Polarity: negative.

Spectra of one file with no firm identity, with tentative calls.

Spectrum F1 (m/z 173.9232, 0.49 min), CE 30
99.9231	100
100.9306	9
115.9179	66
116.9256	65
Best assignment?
Likely metal adduct ion. Confidence 0.86.

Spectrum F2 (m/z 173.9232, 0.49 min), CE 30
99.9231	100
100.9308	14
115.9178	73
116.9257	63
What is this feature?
Likely metal adduct ion. Confidence 0.86.

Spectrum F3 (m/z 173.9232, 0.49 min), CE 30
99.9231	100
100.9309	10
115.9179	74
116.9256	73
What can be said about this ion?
Likely metal adduct ion. Confidence 0.86.

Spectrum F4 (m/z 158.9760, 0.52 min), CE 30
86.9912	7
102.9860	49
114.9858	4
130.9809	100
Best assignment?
Reads as magnesium adduct ion (MgC3H3O6-). Confidence 0.86.

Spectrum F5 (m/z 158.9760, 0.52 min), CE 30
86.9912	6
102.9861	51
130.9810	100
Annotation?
Reads as magnesium adduct ion (MgC3H3O6-). Confidence 0.86.

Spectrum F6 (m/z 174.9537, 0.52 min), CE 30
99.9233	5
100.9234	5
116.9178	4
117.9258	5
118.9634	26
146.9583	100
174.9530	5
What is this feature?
Reads as calcium adduct ion (CaC3H3O6-). Confidence 0.89.

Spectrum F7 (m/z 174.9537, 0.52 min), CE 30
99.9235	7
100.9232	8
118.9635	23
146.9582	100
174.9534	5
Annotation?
Reads as calcium adduct ion (CaC3H3O6-). Confidence 0.89.

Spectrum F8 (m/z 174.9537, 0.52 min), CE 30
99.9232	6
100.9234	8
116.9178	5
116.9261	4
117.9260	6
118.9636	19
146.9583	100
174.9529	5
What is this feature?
Reads as calcium adduct ion (CaC3H3O6-). Confidence 0.89.

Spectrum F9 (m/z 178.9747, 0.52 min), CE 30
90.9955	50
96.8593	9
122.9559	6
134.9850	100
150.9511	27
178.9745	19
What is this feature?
Losses from the precursor: CO2 to 134.9850. Formula candidates: C5H4ClO5- 0.50.

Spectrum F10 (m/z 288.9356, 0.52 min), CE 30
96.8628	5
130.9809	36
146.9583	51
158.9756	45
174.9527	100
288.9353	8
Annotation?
Likely inorganic or metal-containing ion. Confidence 0.80.

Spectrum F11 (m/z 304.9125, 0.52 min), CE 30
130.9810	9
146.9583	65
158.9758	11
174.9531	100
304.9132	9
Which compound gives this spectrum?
Likely inorganic or metal-containing ion. This scan alone may not settle the call. Confidence 0.78.

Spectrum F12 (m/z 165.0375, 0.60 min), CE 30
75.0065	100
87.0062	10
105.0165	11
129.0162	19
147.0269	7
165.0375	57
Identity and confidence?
Losses from the precursor: 2 H2O to 129.0162, C2H4O2 to 105.0165.

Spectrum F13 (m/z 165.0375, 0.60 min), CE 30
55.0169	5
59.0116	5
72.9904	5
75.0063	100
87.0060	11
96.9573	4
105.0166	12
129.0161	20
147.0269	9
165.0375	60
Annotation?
Losses from the precursor: 2 H2O to 129.0161, C2H4O2 to 105.0166.

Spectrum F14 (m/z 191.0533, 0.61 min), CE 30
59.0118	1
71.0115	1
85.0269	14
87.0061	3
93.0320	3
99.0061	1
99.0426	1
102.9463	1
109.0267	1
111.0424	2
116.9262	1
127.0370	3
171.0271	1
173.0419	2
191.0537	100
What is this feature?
Losses from the precursor: H2O to 173.0419, CH2O2 + H2O to 127.0370.

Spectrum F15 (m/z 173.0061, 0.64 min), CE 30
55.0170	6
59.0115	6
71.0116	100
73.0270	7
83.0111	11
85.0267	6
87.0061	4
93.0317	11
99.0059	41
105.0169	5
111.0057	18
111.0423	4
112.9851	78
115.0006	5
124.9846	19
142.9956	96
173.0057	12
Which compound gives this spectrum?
Losses from the precursor: CH2O to 142.9956, C2H4O2 to 112.9851, C2H2O3 to 99.0059.

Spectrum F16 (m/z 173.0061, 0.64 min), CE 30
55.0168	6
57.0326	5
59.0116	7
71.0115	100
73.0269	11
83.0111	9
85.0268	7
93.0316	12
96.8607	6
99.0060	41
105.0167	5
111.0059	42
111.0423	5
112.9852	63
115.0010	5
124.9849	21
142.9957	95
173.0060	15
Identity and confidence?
Losses from the precursor: CH2O to 142.9957, C2H4O2 to 112.9852, C2H2O3 to 99.0060.

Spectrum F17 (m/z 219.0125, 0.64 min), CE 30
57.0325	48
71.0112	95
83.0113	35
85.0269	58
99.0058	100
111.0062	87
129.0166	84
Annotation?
Best ion formula, uncertain: C7H7O8-. This scan alone may not settle the call. Much of the strong signal is not assigned to this ion.

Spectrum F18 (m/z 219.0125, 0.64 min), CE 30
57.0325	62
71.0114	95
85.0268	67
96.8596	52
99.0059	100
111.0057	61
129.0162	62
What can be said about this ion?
Best ion formula, uncertain: C7H7O8-. This scan alone may not settle the call. Much of the strong signal is not assigned to this ion.

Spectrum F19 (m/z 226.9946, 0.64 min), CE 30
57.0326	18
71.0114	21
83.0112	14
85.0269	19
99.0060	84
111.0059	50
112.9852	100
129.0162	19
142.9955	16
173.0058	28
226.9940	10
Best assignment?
C5H2F7O2-; most likely C5H3F7O2 as [M-H]-. No structure assigned. This scan alone may not settle the call. Confidence 0.73.
Annotated peaks: 71.0114 CH2F3-; 83.0112 C2H2F3-; 99.0060 C2H2F3O-; 111.0059 C3H2F3O-; 112.9852 C2F3O2-; 226.9940 C5H2F7O2- precursor
Ranked candidates for C5H3F7O2 [M-H]-: 2,2,3,3-tetrafluoropropyl 2,2,2-trifluoroacetate, O=C(OCC(F)(F)C(F)F)C(F)(F)F: 0.31; 1,3,3,3-tetrafluoropropyl 2,2,2-trifluoroacetate, O=C(OC(F)CC(F)(F)F)C(F)(F)F: 0.03; none of these: 0.66

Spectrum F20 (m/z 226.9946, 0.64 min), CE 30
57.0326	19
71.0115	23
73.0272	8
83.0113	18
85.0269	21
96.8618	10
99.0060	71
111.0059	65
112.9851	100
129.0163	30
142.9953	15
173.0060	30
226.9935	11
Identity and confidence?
C5H2F7O2-; most likely C5H3F7O2 as [M-H]-. No structure assigned. This scan alone may not settle the call. Confidence 0.73.
Annotated peaks: 71.0115 CH2F3-; 83.0113 C2H2F3-; 99.0060 C2H2F3O-; 111.0059 C3H2F3O-; 112.9851 C2F3O2-; 226.9935 C5H2F7O2- precursor
Ranked candidates for C5H3F7O2 [M-H]-: 2,2,3,3-tetrafluoropropyl 2,2,2-trifluoroacetate, O=C(OCC(F)(F)C(F)F)C(F)(F)F: 0.31; 1,3,3,3-tetrafluoropropyl 2,2,2-trifluoroacetate, O=C(OC(F)CC(F)(F)F)C(F)(F)F: 0.03; none of these: 0.66

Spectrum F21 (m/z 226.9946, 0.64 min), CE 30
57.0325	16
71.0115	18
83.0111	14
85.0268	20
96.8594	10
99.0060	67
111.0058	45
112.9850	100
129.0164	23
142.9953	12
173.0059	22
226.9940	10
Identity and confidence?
C5H2F7O2-; most likely C5H3F7O2 as [M-H]-. No structure assigned. This scan alone may not settle the call. Confidence 0.73.
Annotated peaks: 71.0115 CH2F3-; 83.0111 C2H2F3-; 99.0060 C2H2F3O-; 111.0058 C3H2F3O-; 112.9850 C2F3O2-; 226.9940 C5H2F7O2- precursor
Ranked candidates for C5H3F7O2 [M-H]-: 2,2,3,3-tetrafluoropropyl 2,2,2-trifluoroacetate, O=C(OCC(F)(F)C(F)F)C(F)(F)F: 0.31; 1,3,3,3-tetrafluoropropyl 2,2,2-trifluoroacetate, O=C(OC(F)CC(F)(F)F)C(F)(F)F: 0.03; none of these: 0.66

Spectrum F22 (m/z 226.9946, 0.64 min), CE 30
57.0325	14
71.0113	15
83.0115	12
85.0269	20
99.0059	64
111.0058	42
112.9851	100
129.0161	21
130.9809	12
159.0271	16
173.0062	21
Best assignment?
C5H2F7O2-; most likely C5H3F7O2 as [M-H]-. No structure assigned. This scan alone may not settle the call. Confidence 0.73.
Annotated peaks: 71.0113 CH2F3-; 83.0115 C2H2F3-; 99.0059 C2H2F3O-; 111.0058 C3H2F3O-; 112.9851 C2F3O2-
Ranked candidates for C5H3F7O2 [M-H]-: 2,2,3,3-tetrafluoropropyl 2,2,2-trifluoroacetate, O=C(OCC(F)(F)C(F)F)C(F)(F)F: 0.31; 1,3,3,3-tetrafluoropropyl 2,2,2-trifluoroacetate, O=C(OC(F)CC(F)(F)F)C(F)(F)F: 0.03; none of these: 0.66
